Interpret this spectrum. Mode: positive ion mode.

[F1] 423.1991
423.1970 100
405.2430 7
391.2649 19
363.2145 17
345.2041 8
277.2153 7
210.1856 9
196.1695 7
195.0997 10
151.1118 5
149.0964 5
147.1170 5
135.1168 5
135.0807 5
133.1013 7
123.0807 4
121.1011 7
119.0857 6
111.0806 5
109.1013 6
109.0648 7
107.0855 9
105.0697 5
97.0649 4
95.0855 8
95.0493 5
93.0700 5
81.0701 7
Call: Ion formula probably C20H32NaO8+. (p = 0.56). Retention 9.6 min.
Assigned peaks: 423.1970 C20H32NaO8+ precursor; 345.2041 C19H30NaO4+ (CH2O4 lost); 195.0997 C9H16NaO3+; 151.1118 C10H15O+; 149.0964 C10H13O+; 147.1170 C11H15+; 135.1168 C10H15+; 135.0807 C9H11O+; 133.1013 C10H13+; 123.0807 C8H11O+; 119.0857 C9H11+; 111.0806 C7H11O+; 109.1013 C8H13+; 109.0648 C7H9O+; 107.0855 C8H11+; 105.0697 C8H9+; 97.0649 C6H9O+; 95.0855 C7H11+; 95.0493 C6H7O+; 93.0700 C7H9+; 81.0701 C6H9+

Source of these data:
Source given for the study: environmental samples
Instrument: Q Exactive
Study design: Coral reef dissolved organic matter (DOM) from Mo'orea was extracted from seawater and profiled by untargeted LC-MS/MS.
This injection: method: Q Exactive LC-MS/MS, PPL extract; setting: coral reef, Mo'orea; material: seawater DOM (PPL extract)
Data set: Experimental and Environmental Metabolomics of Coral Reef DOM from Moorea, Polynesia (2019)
